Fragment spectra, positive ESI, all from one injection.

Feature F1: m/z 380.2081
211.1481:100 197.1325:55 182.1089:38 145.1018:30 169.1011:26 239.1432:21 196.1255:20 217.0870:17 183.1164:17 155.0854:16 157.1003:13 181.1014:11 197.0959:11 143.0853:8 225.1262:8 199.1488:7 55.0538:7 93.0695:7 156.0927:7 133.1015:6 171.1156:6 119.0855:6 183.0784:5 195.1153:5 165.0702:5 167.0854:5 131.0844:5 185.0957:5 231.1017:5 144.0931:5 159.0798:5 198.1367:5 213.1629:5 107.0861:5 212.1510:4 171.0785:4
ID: Tentative composition C20H30NO6+. Estimated probability 0.56. RT = 2.0 min.
Assigned peaks: m/z 55.0538 C4H7+; m/z 93.0695 C7H9+; m/z 107.0861 C8H11+; m/z 119.0855 C9H11+; m/z 131.0844 C10H11+; m/z 133.1015 C10H13+; m/z 143.0853 C11H11+; m/z 145.1018 C11H13+; m/z 155.0854 C12H11+; m/z 157.1003 C12H13+; m/z 159.0798 C11H11O+; m/z 165.0702 C13H9+; m/z 167.0854 C13H11+; m/z 169.1011 C13H13+; m/z 171.1156 C13H15+; m/z 181.1014 C14H13+; m/z 182.1089 C14H14+•; m/z 183.1164 C14H15+; m/z 185.0957 C13H13O+; m/z 195.1153 C15H15+; m/z 196.1255 C15H16+•; m/z 197.0959 C14H13O+; m/z 197.1325 C15H17+; m/z 199.1488 C15H19+; m/z 211.1481 C16H19+; m/z 213.1629 C16H21+; m/z 217.0870 C13H13O3+; m/z 231.1017 C14H15O3+; m/z 239.1432 C17H19O+

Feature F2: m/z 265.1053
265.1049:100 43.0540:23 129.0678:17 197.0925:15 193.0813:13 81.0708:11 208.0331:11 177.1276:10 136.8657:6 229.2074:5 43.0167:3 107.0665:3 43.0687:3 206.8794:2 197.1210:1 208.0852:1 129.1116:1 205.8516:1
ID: Tentative composition C12H18NaO5+. A better scan would help confirm this. Estimated probability 0.82. RT = 2.1 min.
Assigned peaks: m/z 43.0167 C2H3O+; m/z 43.0540 C3H7+; m/z 81.0708 C6H9+; m/z 208.0331 C8H9NaO5+•; m/z 265.1049 precursor

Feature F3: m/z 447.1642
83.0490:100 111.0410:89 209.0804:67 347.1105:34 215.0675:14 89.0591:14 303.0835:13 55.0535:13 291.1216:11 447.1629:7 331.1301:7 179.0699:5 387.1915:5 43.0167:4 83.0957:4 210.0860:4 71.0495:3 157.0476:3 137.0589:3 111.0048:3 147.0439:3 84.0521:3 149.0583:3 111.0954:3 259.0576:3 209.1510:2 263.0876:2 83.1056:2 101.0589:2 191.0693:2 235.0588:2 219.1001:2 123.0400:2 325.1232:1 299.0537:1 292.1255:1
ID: Likely formula C21H28O9 ([M+Na]+, ion C21H28NaO9+). Estimated probability 0.88. RT = 2.1 min.
Possible structures for C21H28O9 [M+Na]+ (probability): 16% CC=C(C)C(=O)OC(c1cc(OC)c2c(c1)OCO2)C(C)OC(=O)C(C)(O)C(C)O (in silico); 84% other
Assigned peaks: m/z 55.0535 C4H7+; m/z 83.0490 C5H7O+; m/z 89.0591 C4H9O2+; m/z 111.0410 C4H8NaO2+; m/z 179.0699 C10H11O3+; m/z 209.0804 C11H13O4+; m/z 215.0675 C11H12NaO3+; m/z 447.1629 precursor

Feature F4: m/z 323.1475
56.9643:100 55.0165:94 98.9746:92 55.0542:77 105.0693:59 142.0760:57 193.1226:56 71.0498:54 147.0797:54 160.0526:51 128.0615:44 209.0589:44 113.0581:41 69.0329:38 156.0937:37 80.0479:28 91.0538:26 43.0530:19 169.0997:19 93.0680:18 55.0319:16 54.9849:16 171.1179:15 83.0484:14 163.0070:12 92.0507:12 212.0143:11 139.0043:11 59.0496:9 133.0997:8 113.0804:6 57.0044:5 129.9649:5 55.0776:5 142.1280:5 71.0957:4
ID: Tentative composition C15H24NaO6+. A better scan would help confirm this. Estimated probability 0.64. RT = 2.2 min.
Possible structures for C15H24O6 [M+Na]+ (probability): 19% 2-[2-(2-prop-2-enoyloxypropoxy)propoxy]propyl prop-2-enoate, C=CC(=O)OCC(C)OCC(C)OCC(C)OC(=O)C=C; 3% C=CC(=O)OC(C)COCC(C)OCC(C)OC(=O)C=C; 3% C=CC(=O)OCCOCC(C)(C)COCCOC(=O)C=C; 75% other
Assigned peaks: m/z 43.0530 C3H7+; m/z 55.0542 C4H7+; m/z 59.0496 C3H7O+; m/z 69.0329 C4H5O+; m/z 71.0498 C4H7O+; m/z 83.0484 C5H7O+; m/z 91.0538 C7H7+; m/z 105.0693 C8H9+; m/z 113.0581 C4H10NaO2+; m/z 128.0615 C10H8+•; m/z 147.0797 C10H11O+; m/z 156.0937 C12H12+•; m/z 160.0526 C10H8O2+•; m/z 193.1226 C12H17O2+

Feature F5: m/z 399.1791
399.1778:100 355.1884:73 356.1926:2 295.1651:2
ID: Tentative composition C21H28NaO6+. A better scan would help confirm this. Estimated probability 0.73. RT = 2.4 min.
Assigned peaks: m/z 355.1884 C20H28NaO4+ loss of CO2; m/z 399.1778 precursor

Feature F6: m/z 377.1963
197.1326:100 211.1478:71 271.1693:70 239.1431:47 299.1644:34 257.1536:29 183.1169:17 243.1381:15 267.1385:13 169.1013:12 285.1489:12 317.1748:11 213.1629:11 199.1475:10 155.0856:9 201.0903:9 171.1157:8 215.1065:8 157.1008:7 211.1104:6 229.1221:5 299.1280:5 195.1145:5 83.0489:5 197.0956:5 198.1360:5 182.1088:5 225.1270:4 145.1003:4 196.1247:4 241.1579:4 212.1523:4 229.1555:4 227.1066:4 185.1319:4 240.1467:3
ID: Likely formula C21H28O6 ([M+H]+, ion C21H29O6+). Estimated probability 0.88. RT = 2.4 min.
Assigned peaks: m/z 83.0489 C5H7O+; m/z 145.1003 C11H13+; m/z 155.0856 C12H11+; m/z 157.1008 C12H13+; m/z 169.1013 C13H13+; m/z 171.1157 C13H15+; m/z 183.1169 C14H15+; m/z 197.0956 C14H13O+; m/z 197.1326 C15H17+; m/z 199.1475 C15H19+; m/z 201.0903 C13H13O2+; m/z 211.1104 C15H15O+; m/z 211.1478 C16H19+; m/z 213.1629 C16H21+; m/z 215.1065 C14H15O2+; m/z 225.1270 C16H17O+; m/z 229.1221 C15H17O2+; m/z 239.1431 C17H19O+; m/z 241.1579 C17H21O+; m/z 243.1381 C16H19O2+; m/z 257.1536 C17H21O2+; m/z 267.1385 C18H19O2+; m/z 271.1693 C18H23O2+; m/z 285.1489 C18H21O3+ loss of C3H8O3; m/z 299.1280 C18H19O4+ loss of C3H10O2; m/z 299.1644 C19H23O3+ loss of C2H6O3; m/z 317.1748 C19H25O4+ loss of C2H4O2

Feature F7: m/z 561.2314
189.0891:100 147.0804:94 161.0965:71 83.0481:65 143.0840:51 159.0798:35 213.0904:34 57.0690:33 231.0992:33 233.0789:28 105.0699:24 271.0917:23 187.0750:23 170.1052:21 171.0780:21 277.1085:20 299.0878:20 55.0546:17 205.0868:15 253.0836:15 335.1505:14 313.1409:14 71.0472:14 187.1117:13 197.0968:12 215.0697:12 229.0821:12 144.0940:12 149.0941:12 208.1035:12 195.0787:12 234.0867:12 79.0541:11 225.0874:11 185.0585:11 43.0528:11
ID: Tentative composition C29H37O11+. Estimated probability 0.63. RT = 2.4 min.
Assigned peaks: m/z 55.0546 C4H7+; m/z 57.0690 C4H9+; m/z 79.0541 C6H7+; m/z 83.0481 C5H7O+; m/z 105.0699 C8H9+; m/z 144.0940 C11H12+•; m/z 147.0804 C10H11O+; m/z 159.0798 C11H11O+; m/z 161.0965 C11H13O+; m/z 185.0585 C12H9O2+; m/z 187.0750 C12H11O2+; m/z 187.1117 C13H15O+; m/z 195.0787 C14H11O+; m/z 197.0968 C14H13O+; m/z 205.0868 C12H13O3+; m/z 213.0904 C14H13O2+; m/z 215.0697 C13H11O3+; m/z 233.0789 C13H13O4+; m/z 234.0867 C13H14O4+•; m/z 253.0836 C16H13O3+; m/z 277.1085 C15H17O5+; m/z 313.1409 C19H21O4+; m/z 335.1505 C18H23O6+

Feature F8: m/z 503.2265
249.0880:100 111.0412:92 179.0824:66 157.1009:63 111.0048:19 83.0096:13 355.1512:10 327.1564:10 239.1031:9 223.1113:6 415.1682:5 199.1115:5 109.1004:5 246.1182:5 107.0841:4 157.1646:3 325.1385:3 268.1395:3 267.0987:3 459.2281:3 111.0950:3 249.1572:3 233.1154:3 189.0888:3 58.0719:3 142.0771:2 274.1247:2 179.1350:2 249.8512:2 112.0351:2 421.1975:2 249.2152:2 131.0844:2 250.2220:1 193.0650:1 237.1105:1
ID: Fragments with one fitting formula: 157.1009 C12H13+, 109.1004 C8H13+. RT = 2.5 min

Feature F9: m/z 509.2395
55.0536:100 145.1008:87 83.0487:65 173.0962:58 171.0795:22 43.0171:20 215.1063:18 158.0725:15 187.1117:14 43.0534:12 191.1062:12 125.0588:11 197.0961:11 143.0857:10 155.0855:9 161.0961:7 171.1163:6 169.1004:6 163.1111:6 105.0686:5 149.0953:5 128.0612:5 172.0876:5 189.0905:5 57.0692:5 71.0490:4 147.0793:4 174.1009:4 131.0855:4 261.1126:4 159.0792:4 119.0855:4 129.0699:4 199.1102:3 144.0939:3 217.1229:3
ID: [M+H]+ of C26H36O10; best candidate, uncertain: Nortrilobolide, CC=C(C)C(=O)OC1CC2C(=C1C)C1OC(=O)C(C)(O)C1(O)C(OC(=O)CCC)CC2(C)OC(C)=O. Estimated probability 0.61. RT = 2.5 min.
Possible structures for C26H36O10 [M+H]+ (probability): 61% Nortrilobolide, CC=C(C)C(=O)OC1CC2C(=C1C)C1OC(=O)C(C)(O)C1(O)C(OC(=O)CCC)CC2(C)OC(C)=O; 39% other
Assigned peaks: m/z 43.0171 C2H3O+; m/z 43.0534 C3H7+; m/z 55.0536 C4H7+; m/z 57.0692 C4H9+; m/z 71.0490 C4H7O+; m/z 83.0487 C5H7O+; m/z 105.0686 C8H9+; m/z 125.0588 C7H9O2+; m/z 131.0855 C10H11+; m/z 143.0857 C11H11+; m/z 145.1008 C11H13+; m/z 147.0793 C10H11O+; m/z 149.0953 C10H13O+; m/z 155.0855 C12H11+; m/z 158.0725 C11H10O+•; m/z 159.0792 C11H11O+; m/z 161.0961 C11H13O+; m/z 163.1111 C11H15O+; m/z 169.1004 C13H13+; m/z 171.0795 C12H11O+; m/z 171.1163 C13H15+; m/z 173.0962 C12H13O+; m/z 187.1117 C13H15O+; m/z 189.0905 C12H13O2+; m/z 191.1062 C12H15O2+; m/z 197.0961 C14H13O+; m/z 215.1063 C14H15O2+; m/z 261.1126 C15H17O4+

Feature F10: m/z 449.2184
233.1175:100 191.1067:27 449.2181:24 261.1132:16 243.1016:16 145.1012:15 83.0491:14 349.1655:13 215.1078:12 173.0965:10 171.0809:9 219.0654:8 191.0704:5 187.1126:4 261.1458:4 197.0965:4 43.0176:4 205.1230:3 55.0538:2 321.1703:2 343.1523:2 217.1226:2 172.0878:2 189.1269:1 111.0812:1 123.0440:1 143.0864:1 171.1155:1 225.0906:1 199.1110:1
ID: Tentative composition C24H33O8+. A better scan would help confirm this. Estimated probability 0.67. RT = 2.6 min.
Possible structures for C24H32O8 [M+H]+ (probability): 9% C=C1C(=O)OC2CC(C)C=CC(=O)C(C)(O)C(OC(=O)C3CC3)C(OC(=O)CC(C)C)C12; 7% C=C(C)C(=O)OC1C2C(=C)C(=O)OC2CC(C)C=CC(=O)C(C)(O)C1OC(=O)CC(C)C; 84% other
Assigned peaks: m/z 83.0491 C5H7O+; m/z 145.1012 C11H13+; m/z 171.0809 C12H11O+; m/z 173.0965 C12H13O+; m/z 187.1126 C13H15O+; m/z 191.0704 C11H11O3+; m/z 191.1067 C12H15O2+; m/z 215.1078 C14H15O2+; m/z 219.0654 C12H11O4+; m/z 233.1175 C14H17O3+; m/z 243.1016 C15H15O3+; m/z 261.1132 C15H17O4+; m/z 349.1655 C19H25O6+; m/z 449.2181 precursor

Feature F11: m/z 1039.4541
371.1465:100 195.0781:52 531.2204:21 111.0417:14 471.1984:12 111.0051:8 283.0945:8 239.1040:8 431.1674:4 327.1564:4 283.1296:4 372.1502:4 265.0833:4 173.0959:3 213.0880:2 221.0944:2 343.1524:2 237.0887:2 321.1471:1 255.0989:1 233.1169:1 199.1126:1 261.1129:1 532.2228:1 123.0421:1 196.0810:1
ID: Tentative composition C52H72NaO20+. Estimated probability 0.54. RT = 2.6 min.
Possible structures for C26H36O10 [2M+Na]+ (probability): 24% Nortrilobolide, CC=C(C)C(=O)OC1CC2C(=C1C)C1OC(=O)C(C)(O)C1(O)C(OC(=O)CCC)CC2(C)OC(C)=O; 76% other
Assigned peaks: m/z 111.0051 C3H4NaO3+; m/z 111.0417 C4H8NaO2+; m/z 195.0781 C12H12NaO+; m/z 239.1040 C14H16NaO2+

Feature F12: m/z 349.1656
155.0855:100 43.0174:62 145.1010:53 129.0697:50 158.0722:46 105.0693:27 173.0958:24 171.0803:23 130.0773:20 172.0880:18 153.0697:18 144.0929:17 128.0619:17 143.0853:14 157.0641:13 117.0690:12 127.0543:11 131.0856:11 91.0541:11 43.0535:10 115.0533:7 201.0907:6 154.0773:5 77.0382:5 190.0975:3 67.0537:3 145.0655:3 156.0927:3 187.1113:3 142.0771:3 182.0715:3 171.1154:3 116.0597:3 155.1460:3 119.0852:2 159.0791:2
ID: Tentative composition C19H25O6+. A better scan would help confirm this. Estimated probability 0.87. RT = 2.7 min.
Assigned peaks: m/z 43.0174 C2H3O+; m/z 43.0535 C3H7+; m/z 77.0382 C6H5+; m/z 91.0541 C7H7+; m/z 105.0693 C8H9+; m/z 115.0533 C9H7+; m/z 117.0690 C9H9+; m/z 127.0543 C10H7+; m/z 128.0619 C10H8+•; m/z 129.0697 C10H9+; m/z 130.0773 C10H10+•; m/z 131.0856 C10H11+; m/z 143.0853 C11H11+; m/z 144.0929 C11H12+•; m/z 145.1010 C11H13+; m/z 153.0697 C12H9+; m/z 155.0855 C12H11+; m/z 157.0641 C11H9O+; m/z 158.0722 C11H10O+•; m/z 171.0803 C12H11O+; m/z 172.0880 C12H12O+•; m/z 173.0958 C12H13O+; m/z 201.0907 C13H13O2+

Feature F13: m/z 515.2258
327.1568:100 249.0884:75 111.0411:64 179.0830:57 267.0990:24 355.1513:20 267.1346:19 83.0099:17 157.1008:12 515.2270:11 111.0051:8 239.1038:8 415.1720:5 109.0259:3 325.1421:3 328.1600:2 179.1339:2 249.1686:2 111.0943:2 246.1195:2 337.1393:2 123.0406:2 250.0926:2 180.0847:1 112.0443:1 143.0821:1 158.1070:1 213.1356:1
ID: Tentative composition C26H36NaO9+. Another ion of the same compound would help confirm this. Estimated probability 0.73. RT = 2.7 min.
Assigned peaks: m/z 83.0099 C2H4NaO2+; m/z 111.0051 C3H4NaO3+; m/z 111.0411 C4H8NaO2+; m/z 157.1008 C12H13+; m/z 239.1038 C14H16NaO2+; m/z 249.0884 C15H14NaO2+; m/z 267.1346 C16H20NaO2+; m/z 515.2270 precursor

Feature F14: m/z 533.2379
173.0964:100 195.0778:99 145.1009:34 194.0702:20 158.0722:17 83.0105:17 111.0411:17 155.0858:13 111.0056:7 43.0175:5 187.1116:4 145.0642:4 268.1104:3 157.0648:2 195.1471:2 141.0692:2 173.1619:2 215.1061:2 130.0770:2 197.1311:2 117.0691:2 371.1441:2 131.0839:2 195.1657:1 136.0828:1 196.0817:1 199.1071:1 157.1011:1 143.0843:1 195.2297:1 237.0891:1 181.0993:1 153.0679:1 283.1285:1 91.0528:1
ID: Tentative composition C26H38NaO10+. A better scan would help confirm this. Estimated probability 0.82. RT = 2.7 min.
Assigned peaks: m/z 43.0175 C2H3O+; m/z 83.0105 C2H4NaO2+; m/z 111.0056 C3H4NaO3+; m/z 111.0411 C4H8NaO2+; m/z 145.1009 C11H13+; m/z 155.0858 C12H11+; m/z 158.0722 C11H10O+•; m/z 173.0964 C12H13O+; m/z 187.1116 C13H15O+; m/z 194.0702 C12H11NaO+•; m/z 195.0778 C12H12NaO+

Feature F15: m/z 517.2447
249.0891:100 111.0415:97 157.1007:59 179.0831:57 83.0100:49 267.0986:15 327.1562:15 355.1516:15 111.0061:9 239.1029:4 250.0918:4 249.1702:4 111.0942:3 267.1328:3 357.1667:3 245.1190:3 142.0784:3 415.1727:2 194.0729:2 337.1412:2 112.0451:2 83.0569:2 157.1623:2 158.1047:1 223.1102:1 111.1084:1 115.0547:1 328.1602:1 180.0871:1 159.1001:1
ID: Tentative composition C28H37O9+. A better scan would help confirm this. Much of the strong signal is not assigned to this ion. RT = 2.8 min

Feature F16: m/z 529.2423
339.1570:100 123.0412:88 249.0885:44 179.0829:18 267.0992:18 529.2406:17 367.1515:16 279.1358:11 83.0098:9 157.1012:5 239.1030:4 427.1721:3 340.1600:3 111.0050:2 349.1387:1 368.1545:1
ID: Tentative composition C27H38NaO9+. Estimated probability 0.57. RT = 2.9 min.
Possible structures for C27H38O9 [M+Na]+ (probability): 21% CC=C(C)C(=O)OC1C=C(C)C2C3OC(=O)C(C)(O)C3C(OC(=O)C(C)CC)CC(C)(OC(C)=O)C12; 79% other
Assigned peaks: m/z 83.0098 C2H4NaO2+; m/z 123.0412 C5H8NaO2+; m/z 157.1012 C12H13+; m/z 239.1030 C14H16NaO2+; m/z 249.0885 C15H14NaO2+; m/z 367.1515 C20H24NaO5+; m/z 529.2406 precursor

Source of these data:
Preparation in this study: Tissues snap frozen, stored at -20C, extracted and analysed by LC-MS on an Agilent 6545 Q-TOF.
Material: nortrilobolide
Run type: standard
Study: Thapsia Chemical Defense
